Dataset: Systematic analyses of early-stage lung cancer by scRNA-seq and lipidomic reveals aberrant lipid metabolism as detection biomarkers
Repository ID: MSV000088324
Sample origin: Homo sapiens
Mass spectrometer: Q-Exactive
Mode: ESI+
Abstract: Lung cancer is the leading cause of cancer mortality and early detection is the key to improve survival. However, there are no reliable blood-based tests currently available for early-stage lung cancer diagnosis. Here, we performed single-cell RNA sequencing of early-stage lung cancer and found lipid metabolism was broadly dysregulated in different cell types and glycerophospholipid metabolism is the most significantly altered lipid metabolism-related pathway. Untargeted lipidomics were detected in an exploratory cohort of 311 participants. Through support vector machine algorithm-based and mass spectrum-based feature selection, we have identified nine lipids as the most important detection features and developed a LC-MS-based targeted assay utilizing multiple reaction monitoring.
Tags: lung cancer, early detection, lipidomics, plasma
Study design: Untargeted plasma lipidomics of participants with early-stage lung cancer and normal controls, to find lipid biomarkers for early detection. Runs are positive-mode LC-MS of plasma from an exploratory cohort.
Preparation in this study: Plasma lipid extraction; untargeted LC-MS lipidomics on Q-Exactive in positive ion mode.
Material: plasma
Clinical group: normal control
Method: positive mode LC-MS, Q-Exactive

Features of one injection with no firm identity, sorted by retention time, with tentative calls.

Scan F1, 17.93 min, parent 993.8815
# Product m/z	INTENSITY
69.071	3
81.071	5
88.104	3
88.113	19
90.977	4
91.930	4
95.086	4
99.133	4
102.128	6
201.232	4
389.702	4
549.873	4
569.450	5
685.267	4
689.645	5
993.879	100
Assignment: The ion is C63H118NaO6+. Another ion of the same compound would help confirm this.

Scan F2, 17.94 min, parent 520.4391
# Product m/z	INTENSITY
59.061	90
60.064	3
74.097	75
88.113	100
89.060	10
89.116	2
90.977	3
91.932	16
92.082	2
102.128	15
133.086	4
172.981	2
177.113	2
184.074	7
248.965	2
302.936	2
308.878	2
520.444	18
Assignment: Low-mass fragments fit 102.128 C6H16N+, 89.060 C4H9O2+, 88.113 C5H14N+, 74.097 C4H12N+, 59.061 C2H7N2+. No confident formula. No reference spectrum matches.

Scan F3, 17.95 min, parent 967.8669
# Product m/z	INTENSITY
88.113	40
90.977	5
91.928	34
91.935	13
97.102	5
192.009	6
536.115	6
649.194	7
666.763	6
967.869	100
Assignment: Tentative composition C58H115N2O8+. This scan alone may not settle the call.

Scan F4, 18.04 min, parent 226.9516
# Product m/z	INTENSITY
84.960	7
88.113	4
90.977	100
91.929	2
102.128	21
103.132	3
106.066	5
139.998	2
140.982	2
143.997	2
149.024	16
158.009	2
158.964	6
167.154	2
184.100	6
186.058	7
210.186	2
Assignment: Likely salt cluster ion: C3HO4F3Na3+. Confidence 0.97.

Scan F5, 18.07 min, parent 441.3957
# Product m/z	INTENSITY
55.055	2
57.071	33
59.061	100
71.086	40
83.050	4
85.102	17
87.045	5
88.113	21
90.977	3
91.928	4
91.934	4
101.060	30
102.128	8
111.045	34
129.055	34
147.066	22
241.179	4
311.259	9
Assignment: Likely formula C27H52O4 ([M+H]+, ion C27H53O4+). Class: Fatty Acyls. Confidence 0.90.
Possible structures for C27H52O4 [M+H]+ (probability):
  CCCCCCCCCCCCCOC(=O)CCCCC(=O)OCCCCCCCC (in silico): 0.14
  none of these: 0.86

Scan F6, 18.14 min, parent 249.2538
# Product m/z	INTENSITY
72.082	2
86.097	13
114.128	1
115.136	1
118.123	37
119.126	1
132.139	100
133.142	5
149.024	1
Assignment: Low-mass fragments fit 132.139 C7H18NO+, 118.123 C6H16NO+. No confident formula. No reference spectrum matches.

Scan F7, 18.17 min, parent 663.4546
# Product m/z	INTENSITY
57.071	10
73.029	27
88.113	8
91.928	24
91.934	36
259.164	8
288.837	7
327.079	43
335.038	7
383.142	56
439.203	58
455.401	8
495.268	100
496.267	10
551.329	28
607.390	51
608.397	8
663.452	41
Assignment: [M+H]+ of C42H63O4P; probably Tris(2,4-di-tert-butylphenyl)phosphate, CC(C)(C)c1ccc(OP(=O)(Oc2ccc(C(C)(C)C)cc2C(C)(C)C)Oc2ccc(C(C)(C)C)cc2C(C)(C)C)c(C(C)(C)C)c1 or a near isomer. Class: Organic phosphoric acids and derivatives. Confidence 0.75.
Possible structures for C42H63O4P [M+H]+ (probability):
  Tris(2,4-di-tert-butylphenyl)phosphate, CC(C)(C)c1ccc(OP(=O)(Oc2ccc(C(C)(C)C)cc2C(C)(C)C)Oc2ccc(C(C)(C)C)cc2C(C)(C)C)c(C(C)(C)C)c1: 0.43
  none of these: 0.57

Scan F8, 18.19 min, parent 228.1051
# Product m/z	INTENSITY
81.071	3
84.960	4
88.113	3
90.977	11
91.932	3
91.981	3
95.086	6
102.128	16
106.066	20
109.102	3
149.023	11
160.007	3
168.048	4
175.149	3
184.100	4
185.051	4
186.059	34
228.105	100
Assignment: Neutral losses: C3H6 to 186.059. Tentative composition C11H18NO2S+. The call may need more than this one scan. Confidence 0.79.
